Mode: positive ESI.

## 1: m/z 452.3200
57.070	12	C4H9+
89.060	93	C4H9O2+
107.070	29	C4H11O3+
111.044	14	C6H7O2+
145.122	51	C8H17O2+
155.070	79	C8H11O3+
157.087	8	C8H13O3+
159.907	6
163.133	100	C8H19O3+
173.081	8	C8H13O4+
217.107	16	C10H17O5+
218.959	7
255.160	10
316.112	7
317.197	46
329.400	6
354.416	7
449.651	6
Call: Tentatively Bis[2-(2-butoxyethoxy)ethyl] hexandioate, CCCCOCCOCCOC(=O)CCCCC(=O)OCCOCCOCCCC (C22H42O8, [M+NH4]+). (p = 0.70). Retention 700 s.
Chance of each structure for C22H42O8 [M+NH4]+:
  Bis[2-(2-butoxyethoxy)ethyl] hexandioate, CCCCOCCOCCOC(=O)CCCCC(=O)OCCOCCOCCCC 70%
  bis[2-(2-butoxyethoxy)ethyl] 2-propylpropanedioate, CCCCOCCOCCOC(=O)C(CCC)C(=O)OCCOCCOCCCC 3%
  something else 27%

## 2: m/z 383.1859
69.934	3
84.960	4
165.018	42	C8H5O4+
183.029	43	C8H7O5+
256.009	4
257.894	4
259.060	100	C14H11O5+ (C9H16 lost)
260.066	4
Call: Ion C23H27O5+, likely [M+H]+ of C23H26O5; structure open. Likely class: Benzene and substituted derivatives. (p = 0.75). Retention 698 s.
Chance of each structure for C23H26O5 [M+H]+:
  CC(C)=CCCC(C)=CCc1c(O)cc(O)c(C(=O)c2ccc(O)cc2)c1O (in silico) 12%
  something else 88%

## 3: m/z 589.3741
52.936	4
57.070	5	C4H9+
69.070	6	C5H9+
79.107	6
83.086	6	C6H11+
105.071	7	C8H9+
107.086	8	C8H11+
109.101	12	C8H13+
119.908	6
121.875	6
135.044	7	C8H7O2+
167.070	34	C9H11O3+
200.904	7
201.091	9	C13H13O2+
203.071	8	C12H11O3+
247.098	8	C14H15O4+
263.091	7	C14H15O5+
265.107	100	C14H17O5+
444.834	6
560.861	8
Call: Ion formula probably C34H53O8+. (p = 0.82). Retention 697 s.

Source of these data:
Mass spectrometer: Q-Exactive plus
Sample: method: MS1 resolution 35K, TOP4; dose: concentration level 2; run type: standard; material: NIH standard mixture
Data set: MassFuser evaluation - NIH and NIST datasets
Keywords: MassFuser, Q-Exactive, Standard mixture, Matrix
